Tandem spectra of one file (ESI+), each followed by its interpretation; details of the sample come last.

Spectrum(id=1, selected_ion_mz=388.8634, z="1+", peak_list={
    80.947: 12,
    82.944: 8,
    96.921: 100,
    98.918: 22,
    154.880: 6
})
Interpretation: Reads as inorganic or metal-containing ion. Eluted at 36 s.

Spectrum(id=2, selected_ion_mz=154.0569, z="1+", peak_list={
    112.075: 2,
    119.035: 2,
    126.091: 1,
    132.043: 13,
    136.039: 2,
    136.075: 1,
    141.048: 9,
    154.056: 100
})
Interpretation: Not annotated. Eluted at 117 s.

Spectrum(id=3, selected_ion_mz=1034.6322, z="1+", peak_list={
    87.044: (19, "C4H7O2+"),
    89.059: (79, "C4H9O2+"),
    101.059: (8, "C5H9O2+"),
    107.070: (4, "C4H11O3+"),
    131.070: (9, "C6H11O3+"),
    133.085: 100,
    145.085: (5, "C7H13O3+"),
    175.096: (5, "C8H15O4+"),
    177.111: (21, "C8H17O4+")
})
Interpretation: [M+NH4]+ of C45H92O24; best candidate, uncertain: OCCOCCOCCOCCOCCOCCOCCOCC(COCCOCCOCCOCCOCCOCCOCCO)OCCOCCOCCOCCOCCOCCOCCO. Eluted at 293 s.
Candidates for C45H92O24 [M+NH4]+, with the chance of each: OCCOCCOCCOCCOCCOCCOCCOCC(COCCOCCOCCOCCOCCOCCOCCO)OCCOCCOCCOCCOCCOCCOCCO 0.50 | other 0.50

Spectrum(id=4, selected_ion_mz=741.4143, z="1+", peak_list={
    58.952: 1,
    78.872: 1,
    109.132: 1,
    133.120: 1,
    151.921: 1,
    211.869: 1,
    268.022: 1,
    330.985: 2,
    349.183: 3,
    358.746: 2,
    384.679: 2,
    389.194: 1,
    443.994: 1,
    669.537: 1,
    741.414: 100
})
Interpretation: Ion formula probably C33H64NaO16+. What was isolated is the M+2 isotope of that ion. Eluted at 375 s.

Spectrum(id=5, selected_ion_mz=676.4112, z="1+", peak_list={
    89.059: (21, "C4H9O2+"),
    133.086: 18,
    156.101: (23, "C8H14NO2+"),
    157.105: 5,
    169.086: (8, "C9H13O3+"),
    183.137: (8, "C11H19O2+"),
    187.096: (4, "C9H15O4+"),
    201.112: (100, "C10H17O4+"),
    201.147: (21, "C11H21O3+")
})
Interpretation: Ion formula C30H62NO15+; adduct and structure open. This scan alone may not settle the call. Eluted at 377 s.

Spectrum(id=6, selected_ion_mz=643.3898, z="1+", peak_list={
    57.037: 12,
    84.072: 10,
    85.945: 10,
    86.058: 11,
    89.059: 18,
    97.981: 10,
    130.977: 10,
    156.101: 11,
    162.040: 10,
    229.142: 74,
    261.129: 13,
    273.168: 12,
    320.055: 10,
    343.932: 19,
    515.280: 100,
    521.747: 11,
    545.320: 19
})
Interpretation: Ion formula C30H59O14+; adduct and structure open. This scan alone may not settle the call. Eluted at 394 s.

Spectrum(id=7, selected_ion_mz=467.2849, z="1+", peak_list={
    215.127: (8, "C11H19O4+"),
    229.143: (100, "C12H21O4+")
})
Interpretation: Ion formula probably C22H43O10+. Eluted at 419 s.
Candidates for C22H42O10 [M+H]+, with the chance of each: C1COCCOCC(C2COCCOCCOCCOCCOC2)COCCOCCO1 0.22 | C1COCCOCCOCC(C2COCCOCCOCCOC2)COCCOCCO1 0.06 | bis[2-[2-(2-hydroxyethoxy)ethoxy]ethyl] decanedioate, O=C(CCCCCCCCC(=O)OCCOCCOCCO)OCCOCCOCCO 0.04 | other 0.68

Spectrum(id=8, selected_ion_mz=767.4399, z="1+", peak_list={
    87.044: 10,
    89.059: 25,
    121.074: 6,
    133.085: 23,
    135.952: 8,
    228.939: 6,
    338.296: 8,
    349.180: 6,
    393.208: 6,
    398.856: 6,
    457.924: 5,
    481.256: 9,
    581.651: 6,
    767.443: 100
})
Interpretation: Fragments with one fitting formula: 89.059 C4H9O2+, 87.044 C4H7O2+. Commonly read as 89.059 (polyethylene glycol unit), though other structures fit. Eluted at 430 s.

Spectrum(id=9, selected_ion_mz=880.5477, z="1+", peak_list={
    89.059: (12, "C4H9O2+"),
    133.085: 10,
    229.143: (100, "C12H21O4+")
})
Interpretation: Ion C40H82NO19+, likely [M+NH4]+ of C40H78O19; structure open. Eluted at 448 s.
Candidates for C40H78O19 [M+NH4]+, with the chance of each: COC(=O)CCCCCCCC(=O)OCCOCCOCCOCCOCCOCCOCCOCCOCCOCCOCCOCCOCCOCCOCCO (in silico) 0.12 | O=C(O)CCCCCCCCC(=O)OCCOCCOCCOCCOCCOCCOCCOCCOCCOCCOCCOCCOCCOCCOCCO (in silico) 0.03 | other 0.85

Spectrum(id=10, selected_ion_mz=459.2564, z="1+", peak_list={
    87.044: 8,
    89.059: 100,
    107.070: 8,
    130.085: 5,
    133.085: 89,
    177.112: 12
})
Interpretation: Fragments with one fitting formula: 107.070 C4H11O3+, 89.059 C4H9O2+, 87.044 C4H7O2+. Commonly read as 89.059 (polyethylene glycol unit), though other structures fit. Eluted at 455 s.

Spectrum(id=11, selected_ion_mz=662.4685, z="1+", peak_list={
    71.049: (18, "C4H7O+"),
    81.070: (9, "C6H9+"),
    87.044: (28, "C4H7O2+"),
    89.059: (96, "C4H9O2+"),
    97.101: (8, "C7H13+"),
    107.070: (8, "C4H11O3+"),
    123.116: (13, "C9H15+"),
    129.127: (6, "C8H17O+"),
    131.070: (13, "C6H11O3+"),
    133.085: 100,
    155.142: (66, "C10H19O+"),
    175.095: (9, "C8H15O4+"),
    177.112: (18, "C8H17O4+"),
    184.072: 7,
    630.400: 6
})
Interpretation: Ion formula probably C31H68NO13+. Eluted at 505 s.
Candidates for C31H64O13 [M+NH4]+, with the chance of each: CCCCCCCOCCOCCOCCOCCOCCOCCOCCOCCOCCOCCOCCOCCO 0.18 | CC(CO)OCC(C)OCC(C)OCC(C)OCC(C)OCC(C)OCC(C)OCCOCCOCCOCCOCCO (in silico) 0.07 | other 0.75

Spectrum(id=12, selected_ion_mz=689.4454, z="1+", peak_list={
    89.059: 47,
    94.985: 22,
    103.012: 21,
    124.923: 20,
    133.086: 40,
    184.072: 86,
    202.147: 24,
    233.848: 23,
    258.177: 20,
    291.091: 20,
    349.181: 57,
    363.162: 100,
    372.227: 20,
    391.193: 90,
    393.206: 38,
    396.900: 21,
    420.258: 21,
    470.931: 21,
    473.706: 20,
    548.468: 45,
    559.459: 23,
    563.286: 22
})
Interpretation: Fragments with one fitting formula: 89.059 C4H9O2+. Commonly read as 89.059 (polyethylene glycol unit), though other structures fit. Eluted at 508 s.

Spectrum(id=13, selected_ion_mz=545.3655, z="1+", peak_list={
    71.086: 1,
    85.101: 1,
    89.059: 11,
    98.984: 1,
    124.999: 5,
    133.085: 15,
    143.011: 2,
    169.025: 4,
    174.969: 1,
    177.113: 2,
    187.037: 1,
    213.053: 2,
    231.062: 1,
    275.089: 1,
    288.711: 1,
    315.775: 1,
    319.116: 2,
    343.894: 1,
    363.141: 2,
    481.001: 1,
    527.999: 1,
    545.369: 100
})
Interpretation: Fragments with one fitting formula: 89.059 C4H9O2+, 85.101 C6H13+, 71.086 C5H11+. Commonly read as 89.059 (polyethylene glycol unit), though other structures fit. Eluted at 535 s.

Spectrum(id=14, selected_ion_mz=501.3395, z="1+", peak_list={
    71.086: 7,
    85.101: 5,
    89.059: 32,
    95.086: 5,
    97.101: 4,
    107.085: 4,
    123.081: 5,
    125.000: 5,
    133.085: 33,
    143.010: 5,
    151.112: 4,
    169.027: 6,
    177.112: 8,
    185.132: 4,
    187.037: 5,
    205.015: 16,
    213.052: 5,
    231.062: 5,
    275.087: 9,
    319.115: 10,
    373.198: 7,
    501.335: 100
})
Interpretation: Fragments with one fitting formula: 107.085 C8H11+, 95.086 C7H11+, 89.059 C4H9O2+, 85.101 C6H13+, 71.086 C5H11+. Commonly read as 89.059 (polyethylene glycol unit), though other structures fit. Eluted at 537 s.

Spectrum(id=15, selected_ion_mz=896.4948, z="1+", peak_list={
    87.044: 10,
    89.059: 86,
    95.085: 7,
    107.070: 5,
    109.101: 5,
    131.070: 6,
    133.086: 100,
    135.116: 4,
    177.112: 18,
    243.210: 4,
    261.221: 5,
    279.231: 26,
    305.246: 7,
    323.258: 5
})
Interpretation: Fragments with one fitting formula: 131.070 C6H11O3+, 109.101 C8H13+, 107.070 C4H11O3+, 95.085 C7H11+, 89.059 C4H9O2+, 87.044 C4H7O2+. Commonly read as 89.059 (polyethylene glycol unit), though other structures fit. Eluted at 542 s.

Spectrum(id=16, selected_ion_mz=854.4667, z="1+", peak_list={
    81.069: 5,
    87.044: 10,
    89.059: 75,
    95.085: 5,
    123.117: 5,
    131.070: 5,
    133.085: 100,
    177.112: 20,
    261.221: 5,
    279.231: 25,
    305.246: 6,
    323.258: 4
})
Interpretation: Fragments with one fitting formula: 95.085 C7H11+, 89.059 C4H9O2+, 87.044 C4H7O2+, 81.069 C6H9+. Commonly read as 89.059 (polyethylene glycol unit), though other structures fit. Eluted at 542 s.

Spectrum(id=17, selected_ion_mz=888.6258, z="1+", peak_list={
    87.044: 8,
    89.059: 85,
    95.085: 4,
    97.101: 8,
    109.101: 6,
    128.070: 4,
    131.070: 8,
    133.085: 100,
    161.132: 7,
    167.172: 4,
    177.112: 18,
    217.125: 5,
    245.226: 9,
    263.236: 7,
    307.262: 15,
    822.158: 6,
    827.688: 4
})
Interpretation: Fragments with one fitting formula: 161.132 C12H17+, 131.070 C6H11O3+, 109.101 C8H13+, 97.101 C7H13+, 89.059 C4H9O2+, 87.044 C4H7O2+. Commonly read as 89.059 (polyethylene glycol unit), though other structures fit. Eluted at 570 s.

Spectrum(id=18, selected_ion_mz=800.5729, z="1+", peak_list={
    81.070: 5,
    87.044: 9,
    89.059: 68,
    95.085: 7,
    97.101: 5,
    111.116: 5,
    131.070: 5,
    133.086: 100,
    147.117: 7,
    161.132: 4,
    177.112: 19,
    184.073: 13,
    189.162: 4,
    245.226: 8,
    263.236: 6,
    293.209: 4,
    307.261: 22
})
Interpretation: Fragments with one fitting formula: 147.117 C11H15+, 131.070 C6H11O3+, 111.116 C8H15+, 97.101 C7H13+, 95.085 C7H11+, 89.059 C4H9O2+, 87.044 C4H7O2+. Commonly read as 89.059 (polyethylene glycol unit), though other structures fit. Eluted at 572 s.

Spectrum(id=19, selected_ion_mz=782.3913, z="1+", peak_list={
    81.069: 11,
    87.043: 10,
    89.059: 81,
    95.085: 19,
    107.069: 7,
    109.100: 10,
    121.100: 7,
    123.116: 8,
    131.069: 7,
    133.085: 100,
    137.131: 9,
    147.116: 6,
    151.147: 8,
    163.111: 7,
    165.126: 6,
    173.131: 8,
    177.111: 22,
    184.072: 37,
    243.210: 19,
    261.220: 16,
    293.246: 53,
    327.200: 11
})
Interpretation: Fragments with one fitting formula: 165.126 C11H17O+, 163.111 C11H15O+, 151.147 C11H19+, 137.131 C10H17+, 131.069 C6H11O3+, 123.116 C9H15+, 121.100 C9H13+, 109.100 C8H13+, 107.069 C4H11O3+, 95.085 C7H11+, 89.059 C4H9O2+, 87.043 C4H7O2+, 81.069 C6H9+. Commonly read as 89.059 (polyethylene glycol unit), though other structures fit. Eluted at 593 s.

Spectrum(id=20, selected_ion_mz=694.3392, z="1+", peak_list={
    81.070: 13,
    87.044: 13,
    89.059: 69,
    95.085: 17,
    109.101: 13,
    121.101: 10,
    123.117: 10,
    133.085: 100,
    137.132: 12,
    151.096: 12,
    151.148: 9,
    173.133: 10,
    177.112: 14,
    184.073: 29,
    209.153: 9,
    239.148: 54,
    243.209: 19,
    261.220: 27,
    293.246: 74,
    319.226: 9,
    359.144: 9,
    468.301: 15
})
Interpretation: Fragments with one fitting formula: 151.148 C11H19+, 151.096 C6H15O4+, 137.132 C10H17+, 123.117 C9H15+, 121.101 C9H13+, 109.101 C8H13+, 95.085 C7H11+, 89.059 C4H9O2+, 87.044 C4H7O2+, 81.070 C6H9+. Commonly read as 89.059 (polyethylene glycol unit), though other structures fit. Eluted at 594 s.

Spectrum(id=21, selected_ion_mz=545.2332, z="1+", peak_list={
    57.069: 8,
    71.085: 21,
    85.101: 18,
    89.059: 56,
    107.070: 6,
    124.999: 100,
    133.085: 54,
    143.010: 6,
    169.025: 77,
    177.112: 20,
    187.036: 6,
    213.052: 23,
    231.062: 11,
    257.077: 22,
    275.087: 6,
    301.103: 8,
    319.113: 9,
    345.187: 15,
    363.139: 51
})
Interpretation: Fragments with one fitting formula: 107.070 C4H11O3+, 89.059 C4H9O2+, 85.101 C6H13+, 71.085 C5H11+, 57.069 C4H9+. Commonly read as 89.059 (polyethylene glycol unit), though other structures fit. Eluted at 598 s.

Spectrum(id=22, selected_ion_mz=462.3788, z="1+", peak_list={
    81.069: (9, "C6H9+"),
    83.085: (12, "C6H11+"),
    89.059: 30,
    95.085: (11, "C7H11+"),
    97.101: (14, "C7H13+"),
    109.101: (13, "C8H13+"),
    111.117: (8, "C8H15+"),
    121.101: (9, "C9H13+"),
    123.116: (9, "C9H15+"),
    133.086: 11,
    133.101: 10,
    135.116: (10, "C10H15+"),
    147.116: (10, "C11H15+"),
    149.132: (11, "C11H17+"),
    151.096: (100, "C6H15O4+"),
    161.132: (11, "C12H17+"),
    163.148: (13, "C12H19+"),
    165.127: (10, "C11H17O+"),
    175.148: (11, "C13H19+"),
    179.179: (10, "C13H23+"),
    245.226: (74, "C18H29+"),
    263.236: 68
})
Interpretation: Ion formula probably C25H52NO6+. Another ion of the same compound would help confirm this. Eluted at 622 s.

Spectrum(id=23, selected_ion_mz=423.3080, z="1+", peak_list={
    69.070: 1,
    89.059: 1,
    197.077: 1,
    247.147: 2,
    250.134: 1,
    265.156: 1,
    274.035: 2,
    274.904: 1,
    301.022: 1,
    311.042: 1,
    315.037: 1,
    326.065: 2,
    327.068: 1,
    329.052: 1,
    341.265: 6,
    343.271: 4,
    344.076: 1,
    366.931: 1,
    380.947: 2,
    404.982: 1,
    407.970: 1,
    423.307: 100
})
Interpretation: Fragments with one fitting formula: 89.059 C4H9O2+, 69.070 C5H9+. Eluted at 623 s.

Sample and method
Source given for the study: environmental samples
MS platform: LTQ Orbitrap Elite
Material: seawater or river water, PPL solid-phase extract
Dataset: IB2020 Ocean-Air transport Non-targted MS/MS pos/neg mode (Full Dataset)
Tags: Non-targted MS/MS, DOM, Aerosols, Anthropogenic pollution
